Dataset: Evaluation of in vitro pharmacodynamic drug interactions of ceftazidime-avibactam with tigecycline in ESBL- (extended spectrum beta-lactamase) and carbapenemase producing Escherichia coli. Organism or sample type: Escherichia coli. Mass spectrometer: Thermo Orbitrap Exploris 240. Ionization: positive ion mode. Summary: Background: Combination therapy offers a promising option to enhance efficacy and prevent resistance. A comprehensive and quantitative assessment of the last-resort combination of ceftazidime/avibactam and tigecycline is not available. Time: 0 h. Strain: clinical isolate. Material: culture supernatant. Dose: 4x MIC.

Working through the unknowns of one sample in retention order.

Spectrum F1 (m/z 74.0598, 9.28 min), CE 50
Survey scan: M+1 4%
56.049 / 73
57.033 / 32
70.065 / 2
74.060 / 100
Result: Likely formula C3H7NO ([M+H]+, ion C3H8NO+). Confidence 0.92.
Possible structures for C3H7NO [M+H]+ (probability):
  Aminoacetone, CC(=O)CN, p=0.23
  none of these, p=0.77
Peaks:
  74.060 C3H8NO+ precursor
  57.033 C3H5O+
  56.049 C3H6N+

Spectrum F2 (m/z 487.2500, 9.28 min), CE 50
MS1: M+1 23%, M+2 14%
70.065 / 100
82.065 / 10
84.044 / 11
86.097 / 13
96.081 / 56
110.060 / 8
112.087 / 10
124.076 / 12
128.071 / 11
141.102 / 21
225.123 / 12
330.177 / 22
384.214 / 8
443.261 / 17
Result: [2M+H]+ of C10H17N3O4; a weak lead is Pro-Gln, NC(=O)CCC(NC(=O)C1CCCN1)C(=O)O or something close to it. This ion alone may not settle the call. Confidence 0.58.
Peaks:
  443.261 C19H35N6O6+
  330.177 C13H24N5O5+
  225.123 C11H17N2O3+
  141.102 C7H13N2O+
  128.071 C6H10NO2+
  124.076 C7H10NO+
  112.087 C5H10N3+
  110.060 C6H8NO+
  96.081 C6H10N+
  86.097 C5H12N+
  84.044 C4H6NO+
  82.065 C5H8N+
  70.065 C4H8N+

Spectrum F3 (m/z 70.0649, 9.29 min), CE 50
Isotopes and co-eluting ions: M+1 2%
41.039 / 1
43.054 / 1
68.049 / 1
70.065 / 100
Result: Ion formula C4H8N+; adduct and structure open. Confidence 0.99.
Peaks:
  70.065 C4H8N+ precursor
  43.054 C3H7+
  41.039 C3H5+

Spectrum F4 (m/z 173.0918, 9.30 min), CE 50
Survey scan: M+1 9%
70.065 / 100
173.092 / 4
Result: Likely formula C7H12N2O3 ([M+H]+, ion C7H13N2O3+). Class: Carboxylic acids and derivatives. Confidence 0.83.
Possible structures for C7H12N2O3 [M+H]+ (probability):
  Glycyl-L-proline, NCC(=O)N1CCCC1C(=O)O, p=0.37
  H-pro-gly-oh, O=C(O)CNC(=O)C1CCCN1, p=0.03
  none of these, p=0.60
Peaks:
  173.092 C7H13N2O3+ precursor
  70.065 C4H8N+

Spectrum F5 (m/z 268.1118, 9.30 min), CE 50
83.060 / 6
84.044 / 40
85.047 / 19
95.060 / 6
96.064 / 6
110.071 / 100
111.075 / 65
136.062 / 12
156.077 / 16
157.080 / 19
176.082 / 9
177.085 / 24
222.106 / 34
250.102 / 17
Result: Ion formula C11H15N4O4+; adduct and structure open. What was isolated is the M+1 isotope of that ion.

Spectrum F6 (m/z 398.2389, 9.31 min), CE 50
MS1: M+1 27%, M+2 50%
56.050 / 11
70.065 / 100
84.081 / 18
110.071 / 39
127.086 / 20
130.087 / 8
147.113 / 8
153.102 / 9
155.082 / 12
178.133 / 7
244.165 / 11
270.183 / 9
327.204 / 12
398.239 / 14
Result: Likely formula C18H31N5O5 ([M+H]+, ion C18H32N5O5+). Class: Polypeptides. Confidence 0.89.
Possible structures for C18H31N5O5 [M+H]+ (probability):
  NCCCCC(NC(=O)C1CCCN1C(=O)C1CCCN1C(=O)CN)C(=O)O (in silico), p=0.13
  NCCCCC(NC(=O)C1CCCN1C(=O)CNC(=O)C1CCCN1)C(=O)O (in silico), p=0.04
  none of these, p=0.83
Peaks:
  398.239 C18H32N5O5+ precursor
  244.165 C11H22N3O3+
  178.133 C10H16N3+
  155.082 C7H11N2O2+
  153.102 C8H13N2O+
  147.113 C6H15N2O2+
  130.087 C6H12NO2+
  127.086 C6H11N2O+
  110.071 C5H8N3+
  84.081 C5H10N+
  70.065 C4H8N+
  56.050 C3H6N+

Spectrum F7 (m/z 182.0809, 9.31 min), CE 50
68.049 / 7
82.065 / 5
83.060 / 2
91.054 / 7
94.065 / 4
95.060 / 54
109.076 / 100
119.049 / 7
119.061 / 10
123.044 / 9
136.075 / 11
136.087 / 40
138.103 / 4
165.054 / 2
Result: Ion formula C9H12NO3+; adduct and structure open. Much of the strong signal is not assigned to this ion. The spectrum may be mixed.

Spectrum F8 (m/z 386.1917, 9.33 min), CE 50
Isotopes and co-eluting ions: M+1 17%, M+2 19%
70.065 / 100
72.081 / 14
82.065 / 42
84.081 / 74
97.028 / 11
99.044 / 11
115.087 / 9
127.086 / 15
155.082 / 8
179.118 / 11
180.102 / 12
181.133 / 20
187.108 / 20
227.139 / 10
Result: Best ion formula, uncertain: C17H28N3O7+. This spectrum alone may not be enough to confirm it. Confidence 0.59.
Peaks:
  227.139 C11H19N2O3+
  187.108 C8H15N2O3+
  181.133 C10H17N2O+
  180.102 C10H14NO2+
  179.118 C10H15N2O+
  155.082 C7H11N2O2+
  127.086 C6H11N2O+
  115.087 C5H11N2O+
  99.044 C5H7O2+
  97.028 C5H5O2+
  84.081 C5H10N+
  82.065 C5H8N+
  72.081 C4H10N+
  70.065 C4H8N+

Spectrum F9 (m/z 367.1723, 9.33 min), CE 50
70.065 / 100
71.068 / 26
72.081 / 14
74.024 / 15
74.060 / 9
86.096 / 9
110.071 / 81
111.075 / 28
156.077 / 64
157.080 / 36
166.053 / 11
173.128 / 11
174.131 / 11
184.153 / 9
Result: Likely formula C14H27N3O6S ([M+H]+, ion C14H28N3O6S+). Class: Polypeptides. What was isolated is the M+1 isotope of that ion. Confidence 0.92. The spectrum may be mixed.

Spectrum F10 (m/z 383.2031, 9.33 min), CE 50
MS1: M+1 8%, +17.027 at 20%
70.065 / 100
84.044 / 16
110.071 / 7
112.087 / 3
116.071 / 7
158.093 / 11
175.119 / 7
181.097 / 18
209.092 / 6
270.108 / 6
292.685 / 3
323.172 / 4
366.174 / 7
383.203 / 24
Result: [M+H]+ of C16H26N6O5; a weak lead is PyroGlu-Pro-Arg, NC(N)=NCCCC(NC(=O)C1CCCN1C(=O)C1CCC(=O)N1)C(=O)O or something close to it. Confidence 0.59.
Possible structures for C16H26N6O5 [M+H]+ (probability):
  PyroGlu-Pro-Arg, NC(N)=NCCCC(NC(=O)C1CCCN1C(=O)C1CCC(=O)N1)C(=O)O, p=0.59
  none of these, p=0.41
Peaks:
  383.203 C16H27N6O5+ precursor
  270.108 C11H16N3O5+
  209.092 C10H13N2O3+
  181.097 C9H13N2O2+
  175.119 C6H15N4O2+
  158.093 C6H12N3O2+
  116.071 C5H10NO2+
  110.071 C5H8N3+
  84.044 C4H6NO+
  70.065 C4H8N+

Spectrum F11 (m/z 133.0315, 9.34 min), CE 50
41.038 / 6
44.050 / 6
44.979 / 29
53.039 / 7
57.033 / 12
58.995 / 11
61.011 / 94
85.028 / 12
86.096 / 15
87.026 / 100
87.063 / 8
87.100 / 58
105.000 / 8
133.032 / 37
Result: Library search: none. Formula: undetermined. Precursor loses CH2O2 to 87.026. By mass alone: 85.028 C4H5O2+, 57.033 C3H5O+, 53.039 C4H5+, 41.038 C3H5+. The spectrum may be mixed.

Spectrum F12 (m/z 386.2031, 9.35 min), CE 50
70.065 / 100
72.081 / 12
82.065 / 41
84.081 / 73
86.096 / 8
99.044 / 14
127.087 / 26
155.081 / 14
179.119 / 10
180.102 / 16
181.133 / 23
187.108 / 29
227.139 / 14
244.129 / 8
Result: Best ion formula, uncertain: C16H28N5O6+. Confidence 0.54. The spectrum may be mixed.
Peaks:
  244.129 C10H18N3O4+
  227.139 C11H19N2O3+
  187.108 C8H15N2O3+
  181.133 C10H17N2O+
  180.102 C10H14NO2+
  179.119 C10H15N2O+
  155.081 C7H11N2O2+
  127.087 C6H11N2O+
  99.044 C5H7O2+
  86.096 C5H12N+
  84.081 C5H10N+
  82.065 C5H8N+
  72.081 C4H10N+
  70.065 C4H8N+

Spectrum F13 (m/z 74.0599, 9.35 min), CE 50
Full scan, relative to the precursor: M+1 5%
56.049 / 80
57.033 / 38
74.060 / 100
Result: Likely formula C3H7NO ([M+H]+, ion C3H8NO+). Confidence 0.92.
Possible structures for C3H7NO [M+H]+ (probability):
  Aminoacetone, CC(=O)CN, p=0.23
  none of these, p=0.77
Peaks:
  74.060 C3H8NO+ precursor
  57.033 C3H5O+
  56.049 C3H6N+

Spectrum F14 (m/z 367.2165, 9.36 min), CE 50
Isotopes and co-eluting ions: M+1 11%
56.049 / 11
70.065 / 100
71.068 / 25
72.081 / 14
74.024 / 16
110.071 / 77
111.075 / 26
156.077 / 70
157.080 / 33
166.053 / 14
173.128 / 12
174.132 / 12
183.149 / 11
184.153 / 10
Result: [M+H]+ of C17H27N5O4; a weak lead is CCC(C)C(NC(=O)C1CCCN1)C(=O)NC(Cc1cnc[nH]1)C(=O)O or something close to it. What was isolated is the M+1 isotope of that ion. Confidence 0.50.

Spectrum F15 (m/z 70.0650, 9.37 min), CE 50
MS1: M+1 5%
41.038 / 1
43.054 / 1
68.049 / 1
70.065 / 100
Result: Ion formula C4H8N+; adduct and structure open. Possibly formed in the source. Confidence 0.99.
Peaks:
  70.065 C4H8N+ precursor
  43.054 C3H7+
  41.038 C3H5+

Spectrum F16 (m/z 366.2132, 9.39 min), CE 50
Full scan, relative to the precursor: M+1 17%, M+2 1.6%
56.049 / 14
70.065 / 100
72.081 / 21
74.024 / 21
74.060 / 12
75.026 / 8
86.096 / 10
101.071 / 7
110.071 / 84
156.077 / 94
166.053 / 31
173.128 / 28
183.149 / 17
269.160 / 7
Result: [M+H]+ of C17H27N5O4; a weak lead is CCC(C)C(NC(=O)C1CCCN1)C(=O)NC(Cc1cnc[nH]1)C(=O)O or something close to it. Confidence 0.51.
Possible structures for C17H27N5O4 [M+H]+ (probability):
  CCC(C)C(NC(=O)C1CCCN1)C(=O)NC(Cc1cnc[nH]1)C(=O)O, p=0.18
  CC(C)CC(NC(=O)C1CCCN1)C(=O)NC(Cc1cnc[nH]1)C(=O)O, p=0.08
  none of these, p=0.74
Peaks:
  269.160 C12H21N4O3+
  183.149 C10H19N2O+
  173.128 C8H17N2O2+
  166.053 C11H6N2+•
  156.077 C6H10N3O2+
  110.071 C5H8N3+
  101.071 C4H9N2O+
  86.096 C5H12N+
  74.060 C3H8NO+
  74.024 C2H4NO2+
  72.081 C4H10N+
  70.065 C4H8N+
  56.049 C3H6N+

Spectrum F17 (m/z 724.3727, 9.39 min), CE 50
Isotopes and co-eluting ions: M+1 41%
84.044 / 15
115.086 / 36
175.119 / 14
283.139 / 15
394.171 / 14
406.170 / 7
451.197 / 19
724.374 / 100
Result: Best ion formula, uncertain: C30H50N11O10+. Confidence 0.65.
Possible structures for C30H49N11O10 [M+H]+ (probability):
  CC(C)C(NC(=O)CNC(=O)C(CCC(N)=O)NC(=O)C1CCCN1C(=O)CNC(=O)C1CCC(=O)N1)C(=O)NC(CCCNC(=N)N)C(=O)O (in silico), p=0.13
  none of these, p=0.87
Peaks:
  724.374 C30H50N11O10+ precursor
  175.119 C6H15N4O2+
  115.086 C5H11N2O+
  84.044 C4H6NO+

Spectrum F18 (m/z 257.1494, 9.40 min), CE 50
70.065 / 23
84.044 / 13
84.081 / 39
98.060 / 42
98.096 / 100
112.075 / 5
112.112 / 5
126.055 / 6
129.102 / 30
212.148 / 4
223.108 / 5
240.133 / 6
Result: Likely formula C12H20N2O4 ([M+H]+, ion C12H21N2O4+). Class: Carboxylic acids and derivatives. Confidence 0.73. The spectrum may be mixed.
Possible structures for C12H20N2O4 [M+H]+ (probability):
  CCC(C)C(NC(=O)CN1CCCC1=O)C(=O)O, p=0.10
  CC(C)CC(NC(=O)C1CCCN1C=O)C(=O)O (in silico), p=0.06
  CCC(C)C(NC(=O)C1CCCN1C=O)C(=O)O (in silico), p=0.05
  CC(C)CC(NC(=O)CN1CCCC1=O)C(=O)O, p=0.03
  none of these, p=0.76
Peaks:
  223.108 C11H15N2O3+
  129.102 C6H13N2O+
  126.055 C6H8NO2+
  112.112 C7H14N+
  112.075 C6H10NO+
  98.096 C6H12N+
  98.060 C5H8NO+
  84.081 C5H10N+
  84.044 C4H6NO+
  70.065 C4H8N+

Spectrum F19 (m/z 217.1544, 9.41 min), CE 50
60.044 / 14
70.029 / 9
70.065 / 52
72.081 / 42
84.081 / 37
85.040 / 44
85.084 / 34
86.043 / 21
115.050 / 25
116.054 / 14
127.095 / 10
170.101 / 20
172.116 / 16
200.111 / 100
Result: Ion formula C10H21N2O3+; adduct and structure open. A better scan would help confirm this. The spectrum may be mixed.

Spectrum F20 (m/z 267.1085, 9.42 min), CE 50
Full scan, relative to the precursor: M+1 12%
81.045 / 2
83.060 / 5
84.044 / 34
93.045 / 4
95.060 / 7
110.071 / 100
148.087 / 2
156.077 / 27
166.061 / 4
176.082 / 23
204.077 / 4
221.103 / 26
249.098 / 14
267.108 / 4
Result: [M+H]+ of C11H14N4O4; a weak lead is O=C1CCC(C(=O)NC(Cc2cnc[nH]2)C(=O)O)N1 or something close to it. Class: Carboxylic acids and derivatives. Confidence 0.52.
Possible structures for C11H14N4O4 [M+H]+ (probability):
  O=C1CCC(C(=O)NC(Cc2cnc[nH]2)C(=O)O)N1, p=0.37
  none of these, p=0.63
Peaks:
  267.108 C11H15N4O4+ precursor
  249.098 C11H13N4O3+
  221.103 C10H13N4O2+
  176.082 C9H10N3O+
  156.077 C6H10N3O2+
  110.071 C5H8N3+
  95.060 C5H7N2+
  84.044 C4H6NO+
  83.060 C4H7N2+

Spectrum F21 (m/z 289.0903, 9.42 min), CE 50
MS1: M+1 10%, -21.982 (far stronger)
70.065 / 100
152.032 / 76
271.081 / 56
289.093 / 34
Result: Best ion formula, uncertain: C11H14N4NaO4+. A better scan would help confirm this. Confidence 0.71.
Possible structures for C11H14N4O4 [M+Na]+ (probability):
  O=C1CCC(C(=O)NC(Cc2cnc[nH]2)C(=O)O)N1, p=0.28
  none of these, p=0.72
Peaks:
  289.093 C11H14N4NaO4+ precursor
  271.081 C11H12N4NaO3+
  152.032 C5H7NNaO3+
  70.065 C4H8N+

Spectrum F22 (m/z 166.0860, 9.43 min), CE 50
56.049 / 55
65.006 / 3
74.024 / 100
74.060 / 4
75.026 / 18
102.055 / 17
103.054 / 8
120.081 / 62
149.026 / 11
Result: Likely Phenylalanine, NC(Cc1ccccc1)C(=O)O (C9H11NO2, [M+H]+). Class: Carboxylic acids and derivatives. Confidence 0.85. The spectrum may be mixed.
Possible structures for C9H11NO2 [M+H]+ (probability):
  Phenylalanine, NC(Cc1ccccc1)C(=O)O, p=0.85
  none of these, p=0.15
Peaks:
  120.081 C8H10N+ phenylalanine immonium
  103.054 C8H7+
  102.055 C4H8NO2+
  74.024 C2H4NO2+
  56.049 C3H6N+

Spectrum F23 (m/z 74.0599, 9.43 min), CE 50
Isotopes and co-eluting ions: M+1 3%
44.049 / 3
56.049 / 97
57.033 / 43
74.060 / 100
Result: Likely formula C3H7NO ([M+H]+, ion C3H8NO+). Confidence 0.92.
Possible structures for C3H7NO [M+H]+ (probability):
  Aminoacetone, CC(=O)CN, p=0.23
  none of these, p=0.77
Peaks:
  74.060 C3H8NO+ precursor
  57.033 C3H5O+
  56.049 C3H6N+

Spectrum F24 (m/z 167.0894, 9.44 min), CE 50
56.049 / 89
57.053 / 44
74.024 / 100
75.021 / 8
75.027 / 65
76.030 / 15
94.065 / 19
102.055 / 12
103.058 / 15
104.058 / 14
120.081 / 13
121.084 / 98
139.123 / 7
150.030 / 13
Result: Ion formula C9H12NO2+; adduct and structure open. What was isolated is the M+1 isotope of that ion. The spectrum may be mixed.

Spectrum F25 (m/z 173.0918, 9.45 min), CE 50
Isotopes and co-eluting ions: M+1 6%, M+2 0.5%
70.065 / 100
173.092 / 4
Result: Likely formula C7H12N2O3 ([M+H]+, ion C7H13N2O3+). Class: Carboxylic acids and derivatives. A better scan would help confirm this. Confidence 0.91.
Possible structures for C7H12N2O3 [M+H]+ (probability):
  H-pro-gly-oh, O=C(O)CNC(=O)C1CCCN1, p=0.21
  Glycyl-L-proline, NCC(=O)N1CCCC1C(=O)O, p=0.15
  none of these, p=0.64
Peaks:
  173.092 C7H13N2O3+ precursor
  70.065 C4H8N+

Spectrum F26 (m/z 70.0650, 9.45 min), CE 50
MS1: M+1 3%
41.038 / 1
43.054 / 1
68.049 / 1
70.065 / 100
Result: Ion formula C4H8N+; adduct and structure open. Confidence 0.99.
Peaks:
  70.065 C4H8N+ precursor
  43.054 C3H7+
  41.038 C3H5+

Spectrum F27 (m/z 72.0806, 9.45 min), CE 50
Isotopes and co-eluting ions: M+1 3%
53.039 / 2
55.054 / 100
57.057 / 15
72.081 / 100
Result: Ion formula C4H10N+; adduct and structure open. Possibly formed in the source. Confidence 1.00.
Peaks:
  72.081 C4H10N+ precursor
  55.054 C4H7+

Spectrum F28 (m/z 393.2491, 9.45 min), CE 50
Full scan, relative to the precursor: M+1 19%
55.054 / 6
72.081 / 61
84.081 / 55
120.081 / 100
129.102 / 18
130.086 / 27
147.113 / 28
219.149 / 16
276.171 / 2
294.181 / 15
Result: [M+H]+ of C20H32N4O4; a weak lead is valylphenylalanyllysine, CC(C)C(N)C(=O)NC(Cc1ccccc1)C(=O)NC(CCCCN)C(=O)O or something close to it. Class: Polypeptides. Confidence 0.69.
Possible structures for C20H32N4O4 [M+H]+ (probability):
  valylphenylalanyllysine, CC(C)C(N)C(=O)NC(Cc1ccccc1)C(=O)NC(CCCCN)C(=O)O, p=0.69
  none of these, p=0.31
Peaks:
  294.181 C15H24N3O3+
  219.149 C13H19N2O+
  147.113 C6H15N2O2+
  130.086 C6H12NO2+
  129.102 C6H13N2O+
  120.081 C8H10N+
  84.081 C5H10N+
  72.081 C4H10N+
  55.054 C4H7+

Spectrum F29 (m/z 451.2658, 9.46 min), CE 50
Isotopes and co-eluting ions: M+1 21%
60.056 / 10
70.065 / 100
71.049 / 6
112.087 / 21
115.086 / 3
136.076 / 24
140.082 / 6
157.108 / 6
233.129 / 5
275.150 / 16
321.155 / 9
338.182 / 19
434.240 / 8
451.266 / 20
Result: [M+H]+ of C21H34N6O5; a weak lead is Arg-Tyr-Ile, CCC(C)C(NC(=O)C(Cc1ccc(O)cc1)NC(=O)C(N)CCCN=C(N)N)C(=O)O or something close to it. Class: Polypeptides. Confidence 0.52.
Peaks:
  451.266 C21H35N6O5+ precursor
  434.240 C21H32N5O5+
  338.182 C15H24N5O4+
  321.155 C15H21N4O4+
  275.150 C14H19N4O2+
  233.129 C13H17N2O2+
  157.108 C6H13N4O+
  140.082 C6H10N3O+
  136.076 C8H10NO+
  112.087 C5H10N3+
  71.049 C4H7O+
  70.065 C4H8N+
